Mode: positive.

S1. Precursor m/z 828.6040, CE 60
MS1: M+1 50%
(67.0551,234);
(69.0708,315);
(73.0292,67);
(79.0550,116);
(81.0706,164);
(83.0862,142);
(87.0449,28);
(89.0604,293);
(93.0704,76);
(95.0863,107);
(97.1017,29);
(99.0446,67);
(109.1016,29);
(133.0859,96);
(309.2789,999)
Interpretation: The ion is C42H86NO14+. Estimated probability 0.99. RT = 11.4 min.
Fragment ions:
67.0551 C5H7+
69.0708 C5H9+
73.0292 C3H5O2+
79.0550 C6H7+
81.0706 C6H9+
83.0862 C6H11+
89.0604 C4H9O2+
93.0704 C7H9+
95.0863 C7H11+
99.0446 C5H7O2+
133.0859 C6H13O3+

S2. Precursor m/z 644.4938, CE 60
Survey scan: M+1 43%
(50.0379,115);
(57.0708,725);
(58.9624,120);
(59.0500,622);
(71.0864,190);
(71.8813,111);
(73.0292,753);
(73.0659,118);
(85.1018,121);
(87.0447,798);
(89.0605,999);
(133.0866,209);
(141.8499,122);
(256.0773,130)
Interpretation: Ion C32H70NO11+, likely [M+NH4]+ of C32H66O11; structure open. Estimated probability 0.75. RT = 11.7 min.
Fragment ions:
57.0708 C4H9+
59.0500 C3H7O+
71.0864 C5H11+
73.0292 C3H5O2+
73.0659 C4H9O+
85.1018 C6H13+
87.0447 C4H7O2+
89.0605 C4H9O2+
133.0866 C6H13O3+
Possible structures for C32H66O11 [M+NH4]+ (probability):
62% CCCCCCCCCCCCOCCOCCOCCOCCOCCOCCOCCOCCOCCOCCO
38% something else

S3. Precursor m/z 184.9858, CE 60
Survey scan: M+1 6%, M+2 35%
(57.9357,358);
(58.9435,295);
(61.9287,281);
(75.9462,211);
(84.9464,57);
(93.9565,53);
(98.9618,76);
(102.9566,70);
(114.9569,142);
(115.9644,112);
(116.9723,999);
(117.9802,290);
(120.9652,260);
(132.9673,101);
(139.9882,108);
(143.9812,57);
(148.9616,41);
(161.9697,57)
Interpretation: Reads as inorganic or metal-containing ion. Estimated probability 0.80. RT = 11.5 min

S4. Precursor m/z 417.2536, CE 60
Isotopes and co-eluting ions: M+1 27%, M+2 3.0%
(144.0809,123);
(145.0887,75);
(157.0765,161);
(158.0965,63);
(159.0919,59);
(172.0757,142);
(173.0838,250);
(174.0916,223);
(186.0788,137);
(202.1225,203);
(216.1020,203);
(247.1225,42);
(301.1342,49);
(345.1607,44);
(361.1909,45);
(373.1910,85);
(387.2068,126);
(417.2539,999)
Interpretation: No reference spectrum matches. No formula scored well. Small ions: 157.0765 C10H9N2+. RT = 11.8 min

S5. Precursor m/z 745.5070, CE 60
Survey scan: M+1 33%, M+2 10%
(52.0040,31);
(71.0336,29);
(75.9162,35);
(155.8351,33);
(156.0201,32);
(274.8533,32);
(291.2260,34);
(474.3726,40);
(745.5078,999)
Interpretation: Ion formula probably C38H74NaO12+. Another ion of the same compound would help confirm this. RT = 11.5 min

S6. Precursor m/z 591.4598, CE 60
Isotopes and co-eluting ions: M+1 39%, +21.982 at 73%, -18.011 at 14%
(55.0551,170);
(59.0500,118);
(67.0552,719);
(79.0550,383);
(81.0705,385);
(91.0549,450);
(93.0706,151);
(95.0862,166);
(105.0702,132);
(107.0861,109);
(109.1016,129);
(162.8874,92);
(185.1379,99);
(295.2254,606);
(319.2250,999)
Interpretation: Ion formula probably C34H64NaO6+. A better scan would help confirm this. Estimated probability 0.73. RT = 11.5 min.
Fragment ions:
55.0551 C4H7+
59.0500 C3H7O+
67.0552 C5H7+
79.0550 C6H7+
81.0705 C6H9+
91.0549 C7H7+
93.0706 C7H9+
95.0862 C7H11+
105.0702 C8H9+
107.0861 C8H11+
109.1016 C8H13+
295.2254 C16H32NaO3+
319.2250 C18H32NaO3+

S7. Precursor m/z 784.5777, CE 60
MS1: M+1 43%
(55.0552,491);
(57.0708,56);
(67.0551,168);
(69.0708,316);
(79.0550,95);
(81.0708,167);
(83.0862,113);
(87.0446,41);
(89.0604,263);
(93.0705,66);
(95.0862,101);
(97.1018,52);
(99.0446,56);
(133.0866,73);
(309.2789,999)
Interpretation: Ion C40H82NO13+, likely [M+NH4]+ of C40H78O13; structure open. Estimated probability 0.92. RT = 11.4 min.
Fragment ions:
55.0552 C4H7+
57.0708 C4H9+
67.0551 C5H7+
69.0708 C5H9+
79.0550 C6H7+
81.0708 C6H9+
83.0862 C6H11+
87.0446 C4H7O2+
89.0604 C4H9O2+
93.0705 C7H9+
95.0862 C7H11+
97.1018 C7H13+
99.0446 C5H7O2+
133.0866 C6H13O3+
Possible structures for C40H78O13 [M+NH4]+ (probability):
21% CCCCCCCCC=CCCCCCCCC(=O)OCCOCCOCCOCCOCCOCCOCCOCCOCCOCCOCCO (in silico)
79% something else

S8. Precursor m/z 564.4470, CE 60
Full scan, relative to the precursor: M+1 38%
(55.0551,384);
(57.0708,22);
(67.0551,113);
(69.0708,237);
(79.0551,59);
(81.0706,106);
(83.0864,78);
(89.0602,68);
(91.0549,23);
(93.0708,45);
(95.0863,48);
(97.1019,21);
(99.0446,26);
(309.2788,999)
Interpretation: The ion is C30H62NO8+. RT = 11.6 min

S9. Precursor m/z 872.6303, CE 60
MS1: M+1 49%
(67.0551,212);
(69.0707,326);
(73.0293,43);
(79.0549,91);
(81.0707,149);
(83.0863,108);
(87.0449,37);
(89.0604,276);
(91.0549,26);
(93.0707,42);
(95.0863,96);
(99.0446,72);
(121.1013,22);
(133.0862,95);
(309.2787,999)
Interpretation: Ion formula probably C44H90NO15+. Estimated probability 0.71. RT = 11.4 min.
Fragment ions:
67.0551 C5H7+
69.0707 C5H9+
73.0293 C3H5O2+
79.0549 C6H7+
81.0707 C6H9+
83.0863 C6H11+
89.0604 C4H9O2+
93.0707 C7H9+
95.0863 C7H11+
99.0446 C5H7O2+
133.0862 C6H13O3+
Possible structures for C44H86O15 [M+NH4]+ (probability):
19% CCCCCCCCC=CCCCCCCCC(=O)OCCOCCOCCOCCOCCOCCOCCOCCOCCOCCOCCOCCOCCO (in silico)
81% something else

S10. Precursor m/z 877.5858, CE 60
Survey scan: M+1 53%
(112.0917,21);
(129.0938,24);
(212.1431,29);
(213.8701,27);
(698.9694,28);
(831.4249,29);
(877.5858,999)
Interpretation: Ion formula probably C44H86NaO15+. Another ion of the same compound would help confirm this. RT = 11.4 min

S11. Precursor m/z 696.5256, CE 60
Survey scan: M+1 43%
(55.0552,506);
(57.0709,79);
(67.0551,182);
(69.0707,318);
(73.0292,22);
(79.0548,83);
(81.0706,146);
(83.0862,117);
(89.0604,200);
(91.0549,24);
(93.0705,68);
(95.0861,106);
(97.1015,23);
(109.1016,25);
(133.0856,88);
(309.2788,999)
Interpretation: The ion is C36H74NO11+. Likely class: Fatty Acyls. Estimated probability 1.00. RT = 11.5 min.
Fragment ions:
55.0552 C4H7+
57.0709 C4H9+
67.0551 C5H7+
69.0707 C5H9+
79.0548 C6H7+
81.0706 C6H9+
83.0862 C6H11+
89.0604 C4H9O2+
93.0705 C7H9+
95.0861 C7H11+
133.0856 C6H13O3+

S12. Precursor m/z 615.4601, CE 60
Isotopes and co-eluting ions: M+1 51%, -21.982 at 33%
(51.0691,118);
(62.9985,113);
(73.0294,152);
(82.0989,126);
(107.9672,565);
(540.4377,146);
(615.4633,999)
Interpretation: Ion formula probably C36H64NaO6+. A better scan would help confirm this. RT = 11.9 min

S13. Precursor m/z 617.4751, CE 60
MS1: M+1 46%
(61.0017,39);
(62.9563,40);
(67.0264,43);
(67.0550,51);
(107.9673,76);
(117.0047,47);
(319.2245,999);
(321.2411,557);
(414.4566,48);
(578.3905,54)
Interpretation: Ion formula probably C36H66NaO6+. RT = 11.7 min

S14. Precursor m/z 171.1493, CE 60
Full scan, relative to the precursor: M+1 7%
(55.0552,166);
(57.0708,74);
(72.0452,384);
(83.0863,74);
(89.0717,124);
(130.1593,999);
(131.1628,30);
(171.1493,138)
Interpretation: [M+H]+ of C9H18N2O; best candidate, uncertain: 3-Cyclohexyl-1,1-dimethylurea, CN(C)C(=O)NC1CCCCC1. Some main peaks are unassigned, so the spectrum may be mixed. RT = 11.8 min

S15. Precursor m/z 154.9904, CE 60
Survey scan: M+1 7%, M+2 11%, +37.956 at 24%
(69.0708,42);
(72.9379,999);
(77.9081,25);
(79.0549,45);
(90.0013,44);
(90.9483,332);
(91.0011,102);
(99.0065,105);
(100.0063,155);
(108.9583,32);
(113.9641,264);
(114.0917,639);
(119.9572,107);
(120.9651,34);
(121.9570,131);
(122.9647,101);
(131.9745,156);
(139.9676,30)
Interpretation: Reads as inorganic or metal-containing ion. Estimated probability 0.80. RT = 11.7 min

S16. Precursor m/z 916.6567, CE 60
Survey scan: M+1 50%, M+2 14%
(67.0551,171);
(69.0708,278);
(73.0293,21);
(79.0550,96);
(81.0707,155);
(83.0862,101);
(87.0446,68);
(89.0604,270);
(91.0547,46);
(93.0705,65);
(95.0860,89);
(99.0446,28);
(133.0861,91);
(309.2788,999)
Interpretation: Ion formula probably C46H94NO16+. RT = 11.4 min

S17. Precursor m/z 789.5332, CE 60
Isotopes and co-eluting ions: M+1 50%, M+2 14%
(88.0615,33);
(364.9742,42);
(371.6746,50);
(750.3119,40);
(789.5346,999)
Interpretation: Ion formula probably C40H78NaO13+. Another ion of the same compound would help confirm this. RT = 11.5 min

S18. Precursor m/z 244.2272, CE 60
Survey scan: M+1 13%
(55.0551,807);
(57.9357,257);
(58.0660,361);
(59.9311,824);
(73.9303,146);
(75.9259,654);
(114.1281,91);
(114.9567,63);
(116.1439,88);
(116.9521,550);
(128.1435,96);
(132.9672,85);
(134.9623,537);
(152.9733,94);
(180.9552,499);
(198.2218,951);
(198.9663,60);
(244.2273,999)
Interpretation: Ion C14H30NO2+, likely [M+H]+ of C14H29NO2; structure open. Some main peaks are unassigned, so the spectrum may be mixed. RT = 11.8 min

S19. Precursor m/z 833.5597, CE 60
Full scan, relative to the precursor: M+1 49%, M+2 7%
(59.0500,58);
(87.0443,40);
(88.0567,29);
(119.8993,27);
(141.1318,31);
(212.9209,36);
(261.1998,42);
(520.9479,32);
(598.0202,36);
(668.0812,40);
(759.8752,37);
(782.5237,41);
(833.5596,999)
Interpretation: The ion is C42H82NaO14+. Another ion of the same compound would help confirm this. RT = 11.4 min

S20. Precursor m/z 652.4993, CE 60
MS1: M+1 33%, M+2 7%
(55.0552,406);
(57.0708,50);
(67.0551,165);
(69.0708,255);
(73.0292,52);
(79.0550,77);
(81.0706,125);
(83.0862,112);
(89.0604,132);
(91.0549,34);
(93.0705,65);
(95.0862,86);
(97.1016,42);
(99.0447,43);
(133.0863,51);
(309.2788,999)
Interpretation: The ion is C34H70NO10+. Likely class: Fatty Acyls. Estimated probability 0.98. RT = 11.6 min.
Fragment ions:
55.0552 C4H7+
57.0708 C4H9+
67.0551 C5H7+
69.0708 C5H9+
73.0292 C3H5O2+
79.0550 C6H7+
81.0706 C6H9+
83.0862 C6H11+
93.0705 C7H9+
95.0862 C7H11+
97.1016 C7H13+
99.0447 C5H7O2+

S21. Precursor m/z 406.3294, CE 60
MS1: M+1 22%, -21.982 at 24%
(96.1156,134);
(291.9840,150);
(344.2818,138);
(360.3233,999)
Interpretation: Ion formula probably C23H45NNaO3+. A better scan would help confirm this. RT = 11.6 min

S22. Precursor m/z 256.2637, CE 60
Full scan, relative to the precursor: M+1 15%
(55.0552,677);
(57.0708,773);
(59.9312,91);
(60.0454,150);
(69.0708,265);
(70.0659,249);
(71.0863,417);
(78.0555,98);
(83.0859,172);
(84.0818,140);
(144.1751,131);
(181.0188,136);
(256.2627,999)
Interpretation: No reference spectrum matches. No formula scored well. Small ions: 144.1751 C9H22N+, 83.0859 C6H11+, 71.0863 C5H11+, 70.0659 C4H8N+. Commonly read as 70.0659 (proline immonium), though other structures fit. RT = 11.8 min

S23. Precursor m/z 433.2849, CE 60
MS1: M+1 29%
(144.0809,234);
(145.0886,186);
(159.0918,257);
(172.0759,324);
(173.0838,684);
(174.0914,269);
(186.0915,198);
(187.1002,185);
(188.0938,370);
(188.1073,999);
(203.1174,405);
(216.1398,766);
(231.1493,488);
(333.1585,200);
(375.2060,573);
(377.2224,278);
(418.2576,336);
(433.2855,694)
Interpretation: Likely CCOc1ccc2c(c1)C(C)=CC(C)(C)N2c1cc(OCC)cc2c1NC(C)(C)C=C2C (C28H36N2O2, [M+H]+). Estimated probability 0.73. RT = 11.8 min.
Fragment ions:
144.0809 C10H10N+
145.0886 C10H11N+•
159.0918 C10H11N2+
172.0759 C11H10NO+
173.0838 C11H11NO+•
174.0914 C11H12NO+
186.0915 C12H12NO+
187.1002 C12H13NO+•
188.1073 C12H14NO+
216.1398 C14H18NO+
433.2855 C28H37N2O2+ precursor
Possible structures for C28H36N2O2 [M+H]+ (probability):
73% CCOc1ccc2c(c1)C(C)=CC(C)(C)N2c1cc(OCC)cc2c1NC(C)(C)C=C2C
27% something else

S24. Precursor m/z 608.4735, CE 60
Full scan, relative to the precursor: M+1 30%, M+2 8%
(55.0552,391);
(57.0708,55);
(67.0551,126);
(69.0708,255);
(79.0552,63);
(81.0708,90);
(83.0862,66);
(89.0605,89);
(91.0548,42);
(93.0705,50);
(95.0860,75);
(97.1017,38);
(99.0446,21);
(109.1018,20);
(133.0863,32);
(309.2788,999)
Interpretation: Ion C32H66NO9+, likely [M+NH4]+ of C32H62O9; structure open. RT = 11.6 min

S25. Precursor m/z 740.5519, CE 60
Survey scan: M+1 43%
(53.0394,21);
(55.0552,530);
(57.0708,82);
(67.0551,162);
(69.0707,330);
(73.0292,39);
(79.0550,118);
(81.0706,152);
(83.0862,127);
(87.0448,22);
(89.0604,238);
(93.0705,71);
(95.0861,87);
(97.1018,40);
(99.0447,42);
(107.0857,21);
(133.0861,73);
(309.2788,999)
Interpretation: Ion C38H78NO12+, likely [M+NH4]+ of C38H74O12; structure open. Estimated probability 0.76. RT = 11.5 min.
Fragment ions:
55.0552 C4H7+
57.0708 C4H9+
67.0551 C5H7+
69.0707 C5H9+
79.0550 C6H7+
81.0706 C6H9+
83.0862 C6H11+
89.0604 C4H9O2+
93.0705 C7H9+
95.0861 C7H11+
97.1018 C7H13+
99.0447 C5H7O2+
133.0861 C6H13O3+
Possible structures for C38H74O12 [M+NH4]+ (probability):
20% CCCCCCCCC=CCCCCCCCC(=O)OCCOCCOCCOCCOCCOCCOCCOCCOCCOCCO (in silico)
80% something else

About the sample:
Organism or sample type: Rattus norvegicus
Mass spectrometer: Thermo Q Exactive Orbitrap
Time: 2 weeks
Health: CCl4-induced liver fibrosis
Treatment: normal saline (CCl4 model control)
Material: feces
Sample: concentration: 0.90%
Dataset: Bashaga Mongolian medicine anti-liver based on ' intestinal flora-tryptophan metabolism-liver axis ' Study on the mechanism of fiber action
